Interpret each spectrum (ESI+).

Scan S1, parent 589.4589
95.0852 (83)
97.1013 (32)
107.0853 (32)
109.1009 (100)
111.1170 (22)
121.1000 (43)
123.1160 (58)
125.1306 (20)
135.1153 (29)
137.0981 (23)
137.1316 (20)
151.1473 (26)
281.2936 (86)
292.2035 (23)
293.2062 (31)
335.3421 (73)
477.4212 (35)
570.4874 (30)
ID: Low-mass fragments fit 151.1473 C11H19+, 137.1316 C10H17+, 123.1160 C9H15+, 111.1170 C8H15+, 109.1009 C8H13+, 107.0853 C8H11+, 97.1013 C7H13+, 95.0852 C7H11+. Eluted at 50.3 min.

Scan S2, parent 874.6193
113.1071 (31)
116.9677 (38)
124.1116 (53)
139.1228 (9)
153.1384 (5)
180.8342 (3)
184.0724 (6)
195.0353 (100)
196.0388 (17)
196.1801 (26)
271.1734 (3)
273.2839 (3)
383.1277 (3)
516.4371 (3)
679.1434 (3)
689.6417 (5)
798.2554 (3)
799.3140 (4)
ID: Low-mass fragments fit 139.1228 C8H15N2+, 124.1116 C8H14N+, 113.1071 C6H13N2+. Eluted at 50.2 min.

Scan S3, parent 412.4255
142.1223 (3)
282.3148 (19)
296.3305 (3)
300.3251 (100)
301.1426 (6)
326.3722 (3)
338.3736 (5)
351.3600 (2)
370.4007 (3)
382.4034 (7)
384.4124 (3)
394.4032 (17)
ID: Tentative formulas, best first: C25H54N3O+ 0.13. Eluted at 50.6 min.

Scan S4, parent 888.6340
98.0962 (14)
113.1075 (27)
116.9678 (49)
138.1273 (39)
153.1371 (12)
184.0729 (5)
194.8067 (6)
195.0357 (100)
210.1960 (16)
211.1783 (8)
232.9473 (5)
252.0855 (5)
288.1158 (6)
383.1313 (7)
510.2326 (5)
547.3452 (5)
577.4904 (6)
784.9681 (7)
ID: Low-mass fragments fit 138.1273 C9H16N+, 113.1075 C6H13N2+, 98.0962 C6H12N+. Eluted at 50.2 min.

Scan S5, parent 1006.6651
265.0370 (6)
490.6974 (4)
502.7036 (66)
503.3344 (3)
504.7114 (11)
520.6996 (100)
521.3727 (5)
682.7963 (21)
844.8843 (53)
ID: The ion is C52H96NO17+. A better scan would help confirm this. Some main peaks are unassigned, so the spectrum may be mixed. Eluted at 50.4 min.

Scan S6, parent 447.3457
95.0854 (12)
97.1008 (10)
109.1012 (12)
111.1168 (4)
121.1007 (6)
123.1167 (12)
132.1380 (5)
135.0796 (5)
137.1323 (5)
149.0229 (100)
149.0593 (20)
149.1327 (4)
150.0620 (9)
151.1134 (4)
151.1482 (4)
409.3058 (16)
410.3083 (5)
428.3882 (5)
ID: Best ion formula, uncertain: C28H47O4+. Class: Benzene and substituted derivatives. Confidence 0.86. Eluted at 50.4 min.
Peak formulas, by exact mass: 95.0854 C7H11+ | 97.1008 C7H13+ | 109.1012 C8H13+ | 121.1007 C9H13+ | 123.1167 C9H15+ | 135.0796 C9H11O+ | 137.1323 C10H17+ | 149.0229 C8H5O3+ | 149.0593 C9H9O2+ | 149.1327 C11H17+ | 151.1482 C11H19+

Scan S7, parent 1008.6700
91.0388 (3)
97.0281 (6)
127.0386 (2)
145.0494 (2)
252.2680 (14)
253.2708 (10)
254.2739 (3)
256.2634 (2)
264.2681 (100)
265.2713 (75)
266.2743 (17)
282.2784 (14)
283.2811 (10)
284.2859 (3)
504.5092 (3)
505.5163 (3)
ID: Best ion formula, uncertain: C52H96NO17+. The selected precursor is its M+2 isotope peak. Confidence 0.72. Eluted at 50.5 min.

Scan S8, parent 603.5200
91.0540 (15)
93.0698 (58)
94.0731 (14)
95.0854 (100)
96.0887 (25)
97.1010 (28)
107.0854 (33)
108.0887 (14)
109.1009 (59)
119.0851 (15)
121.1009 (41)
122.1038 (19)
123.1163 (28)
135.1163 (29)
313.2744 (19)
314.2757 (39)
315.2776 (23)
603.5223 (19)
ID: Low-mass fragments fit 135.1163 C10H15+, 123.1163 C9H15+, 121.1009 C9H13+, 119.0851 C9H11+, 109.1009 C8H13+, 107.0854 C8H11+, 97.1010 C7H13+, 95.0854 C7H11+, 93.0698 C7H9+, 91.0540 C7H7+. Eluted at 50.2 min.

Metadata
Sample origin: Homo sapiens
Acquired on: LTQ Orbitrap Velos
Method: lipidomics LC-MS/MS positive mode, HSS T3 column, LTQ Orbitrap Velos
Treatment: icMERS-CoV infection
Material: primary human airway epithelial cells
Time: 12 h
Data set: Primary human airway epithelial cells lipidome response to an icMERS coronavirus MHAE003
